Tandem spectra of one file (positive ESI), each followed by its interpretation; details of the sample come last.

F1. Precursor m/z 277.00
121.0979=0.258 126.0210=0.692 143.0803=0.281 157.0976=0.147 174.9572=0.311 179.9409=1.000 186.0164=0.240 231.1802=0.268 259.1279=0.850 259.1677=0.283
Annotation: Likely inorganic or metal-containing ion. A better scan would help confirm this. RT 11.6 min.

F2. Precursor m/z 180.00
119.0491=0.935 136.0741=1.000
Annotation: Likely inorganic or metal-containing ion. A better scan would help confirm this. RT 11.7 min.

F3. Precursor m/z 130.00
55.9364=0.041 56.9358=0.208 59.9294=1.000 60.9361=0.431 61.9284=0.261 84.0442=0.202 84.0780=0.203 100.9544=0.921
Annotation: Likely inorganic or metal-containing ion. RT 11.7 min.

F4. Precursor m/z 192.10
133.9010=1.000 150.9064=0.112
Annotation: Likely inorganic or metal-containing ion. A better scan would help confirm this. RT 11.8 min.

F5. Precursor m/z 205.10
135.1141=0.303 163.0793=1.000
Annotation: Likely inorganic or metal-containing ion. A better scan would help confirm this. RT 11.8 min.

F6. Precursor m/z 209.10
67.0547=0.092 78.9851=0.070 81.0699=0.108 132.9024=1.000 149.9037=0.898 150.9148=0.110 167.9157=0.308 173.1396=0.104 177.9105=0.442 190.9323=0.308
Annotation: Likely inorganic or metal-containing ion. RT 11.8 min.

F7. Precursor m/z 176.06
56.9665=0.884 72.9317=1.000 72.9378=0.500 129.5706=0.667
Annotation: Likely inorganic or metal-containing ion. A better scan would help confirm this. RT 11.8 min.

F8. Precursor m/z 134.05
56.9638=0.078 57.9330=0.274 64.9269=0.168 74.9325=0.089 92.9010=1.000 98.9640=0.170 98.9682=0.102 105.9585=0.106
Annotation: Likely inorganic or metal-containing ion. RT 11.8 min.

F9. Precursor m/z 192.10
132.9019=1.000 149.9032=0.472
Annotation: Likely inorganic or metal-containing ion. A better scan would help confirm this. RT 11.8 min.

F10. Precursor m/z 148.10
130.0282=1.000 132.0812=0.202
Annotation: Likely inorganic or metal-containing ion. A better scan would help confirm this. RT 11.9 min.

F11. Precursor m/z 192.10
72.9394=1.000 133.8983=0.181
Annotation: Likely inorganic or metal-containing ion. A better scan would help confirm this. RT 12.0 min.

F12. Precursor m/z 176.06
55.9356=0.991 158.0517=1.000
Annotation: Likely inorganic or metal-containing ion. A better scan would help confirm this. RT 12.0 min.

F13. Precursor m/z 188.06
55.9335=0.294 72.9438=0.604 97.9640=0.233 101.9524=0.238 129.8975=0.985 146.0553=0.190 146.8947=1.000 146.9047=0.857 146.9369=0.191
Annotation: Likely inorganic or metal-containing ion. RT 12.0 min.

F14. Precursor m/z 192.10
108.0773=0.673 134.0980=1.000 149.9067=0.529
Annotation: Likely inorganic or metal-containing ion. A better scan would help confirm this. RT 12.0 min.

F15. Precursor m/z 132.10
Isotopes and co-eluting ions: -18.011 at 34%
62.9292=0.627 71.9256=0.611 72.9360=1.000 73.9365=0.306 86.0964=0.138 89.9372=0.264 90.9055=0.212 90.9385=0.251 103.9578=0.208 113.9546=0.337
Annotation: Low-mass fragments fit 86.0964 C5H12N+. RT 12.0 min.

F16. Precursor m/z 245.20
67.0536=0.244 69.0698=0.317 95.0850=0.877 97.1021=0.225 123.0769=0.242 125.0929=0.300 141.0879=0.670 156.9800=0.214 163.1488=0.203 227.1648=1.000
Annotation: Likely inorganic or metal-containing ion. A better scan would help confirm this. RT 12.0 min.

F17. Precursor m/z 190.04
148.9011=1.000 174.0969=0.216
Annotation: Likely inorganic or metal-containing ion. A better scan would help confirm this. RT 12.1 min.

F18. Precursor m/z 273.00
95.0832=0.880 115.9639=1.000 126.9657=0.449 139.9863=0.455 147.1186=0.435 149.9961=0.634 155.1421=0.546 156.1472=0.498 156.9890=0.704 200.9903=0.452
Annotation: Likely inorganic or metal-containing ion. A better scan would help confirm this. RT 12.1 min.

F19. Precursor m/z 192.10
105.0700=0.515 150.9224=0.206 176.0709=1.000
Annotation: Likely inorganic or metal-containing ion. A better scan would help confirm this. RT 12.1 min.

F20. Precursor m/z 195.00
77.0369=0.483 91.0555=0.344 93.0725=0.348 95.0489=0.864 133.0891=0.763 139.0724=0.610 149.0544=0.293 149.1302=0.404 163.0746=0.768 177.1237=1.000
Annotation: Not annotated. RT 12.2 min.

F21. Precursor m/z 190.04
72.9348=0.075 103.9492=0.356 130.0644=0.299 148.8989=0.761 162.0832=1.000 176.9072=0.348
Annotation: Likely inorganic or metal-containing ion. A better scan would help confirm this. RT 12.2 min.

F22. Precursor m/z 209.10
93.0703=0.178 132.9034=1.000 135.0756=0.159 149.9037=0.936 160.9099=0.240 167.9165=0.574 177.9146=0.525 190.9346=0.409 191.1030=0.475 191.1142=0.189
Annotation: Likely inorganic or metal-containing ion. A better scan would help confirm this. RT 12.2 min.

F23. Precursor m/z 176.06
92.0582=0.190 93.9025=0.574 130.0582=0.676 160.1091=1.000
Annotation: Likely inorganic or metal-containing ion. A better scan would help confirm this. RT 12.2 min.

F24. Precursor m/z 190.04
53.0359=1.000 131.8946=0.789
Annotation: Likely inorganic or metal-containing ion. A better scan would help confirm this. RT 12.2 min.

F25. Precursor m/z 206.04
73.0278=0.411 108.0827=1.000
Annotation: Likely inorganic or metal-containing ion. A better scan would help confirm this. RT 12.2 min.

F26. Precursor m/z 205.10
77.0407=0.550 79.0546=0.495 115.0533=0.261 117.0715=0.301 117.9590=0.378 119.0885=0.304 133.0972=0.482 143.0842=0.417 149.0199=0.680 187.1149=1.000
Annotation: Low-mass fragments fit 133.0972 C5H13N2O2+, 79.0546 C6H7+. RT 12.2 min.

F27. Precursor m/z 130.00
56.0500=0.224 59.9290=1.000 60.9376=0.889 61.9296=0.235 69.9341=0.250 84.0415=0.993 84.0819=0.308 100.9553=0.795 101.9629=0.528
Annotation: Likely inorganic or metal-containing ion. RT 12.2 min.

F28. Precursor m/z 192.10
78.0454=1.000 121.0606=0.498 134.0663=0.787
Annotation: Likely inorganic or metal-containing ion. A better scan would help confirm this. RT 12.3 min.

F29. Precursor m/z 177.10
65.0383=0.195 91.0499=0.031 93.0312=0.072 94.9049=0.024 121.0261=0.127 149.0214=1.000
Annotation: Likely inorganic or metal-containing ion. A better scan would help confirm this. RT 12.3 min.

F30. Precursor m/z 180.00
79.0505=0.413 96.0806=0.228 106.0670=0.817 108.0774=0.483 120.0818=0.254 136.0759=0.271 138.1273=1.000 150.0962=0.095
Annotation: No annotation. RT 12.3 min.

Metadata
Source: Mus musculus
Acquired on: ABI Sciex 5600 TripleTOF
Sample metadata: material: serum; genotype: wild type; treatment: none (chow diet)
Title: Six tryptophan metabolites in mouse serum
